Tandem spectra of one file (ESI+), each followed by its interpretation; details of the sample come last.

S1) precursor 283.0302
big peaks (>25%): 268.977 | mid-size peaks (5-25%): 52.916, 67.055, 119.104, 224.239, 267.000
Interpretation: Likely inorganic or metal-containing ion. This scan alone may not settle the call. Confidence 0.78. Retention 14.0 min.

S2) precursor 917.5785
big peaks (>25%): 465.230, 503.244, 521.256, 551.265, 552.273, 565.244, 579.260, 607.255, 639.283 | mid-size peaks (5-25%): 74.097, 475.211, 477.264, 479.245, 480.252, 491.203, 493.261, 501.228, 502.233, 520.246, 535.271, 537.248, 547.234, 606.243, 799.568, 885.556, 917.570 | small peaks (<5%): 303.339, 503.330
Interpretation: Tentative composition C56H77N4O7+. Confidence 0.54. Retention 14.0 min.
Assigned peaks: 74.097 C4H12N+; 465.230 C29H29N4O2+; 477.264 C30H37O5+; 491.203 C36H27O2+; 501.228 C31H33O6+; 520.246 C29H34N3O6+; 537.248 C29H35N3O7+•; 547.234 C33H31N4O4+; 551.265 C30H37N3O7+•; 552.273 C33H36N4O4+•; 565.244 C33H33N4O5+; 639.283 C36H39N4O7+; 885.556 C55H73N4O6+ (loss of CH4O); 917.570 C56H77N4O7+ precursor
Chance of each structure for C56H76N4O7 [M+H]+: C=Cc1c(C)c2cc3nc(c4c5nc(cc6[nH]c(cc1[nH]2)c(C)c6CC)C(C)=C5C(=O)OC4(OC)C(=O)OC)C(CCC(=O)OCC=C(C)CCCC(C)CCCC(C)CCCC(C)C)C3C, p=27%; C=Cc1c2[nH]c(c1C)C=C1N=C(C(=C(O)C(=O)OC)C3=NC(=CC4=NC(=C2)C(C)=C4CC)C(C)=C3C(=O)OC)C(CCC(=O)OCC=C(C)CCCC(C)CCCC(C)CCCC(C)C)C1C, p=4%; not listed, p=69%

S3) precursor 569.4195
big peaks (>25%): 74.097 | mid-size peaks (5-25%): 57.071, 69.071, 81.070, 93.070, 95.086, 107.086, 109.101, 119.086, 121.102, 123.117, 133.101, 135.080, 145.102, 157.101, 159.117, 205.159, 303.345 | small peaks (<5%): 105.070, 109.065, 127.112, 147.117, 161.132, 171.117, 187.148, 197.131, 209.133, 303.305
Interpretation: Fragments with one fitting formula: 159.117 C12H15+, 157.101 C12H13+, 145.102 C11H13+, 133.101 C10H13+, 123.117 C9H15+, 121.102 C9H13+, 119.086 C9H11+, 109.101 C8H13+, 107.086 C8H11+, 95.086 C7H11+, 93.070 C7H9+, 81.070 C6H9+, 74.097 C4H12N+. No confident formula. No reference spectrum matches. Retention 14.1 min.

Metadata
Source: Nostoc sp. PCC 7120
Instrument: Q Exactive HF
Preparation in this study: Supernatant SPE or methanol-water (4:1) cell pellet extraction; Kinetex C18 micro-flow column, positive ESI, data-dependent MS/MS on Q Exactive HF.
Sample: method: C18 reverse phase, positive ESI, Q Exactive HF; material: culture supernatant (SPE); extract: solid-phase extraction of supernatant
Dataset: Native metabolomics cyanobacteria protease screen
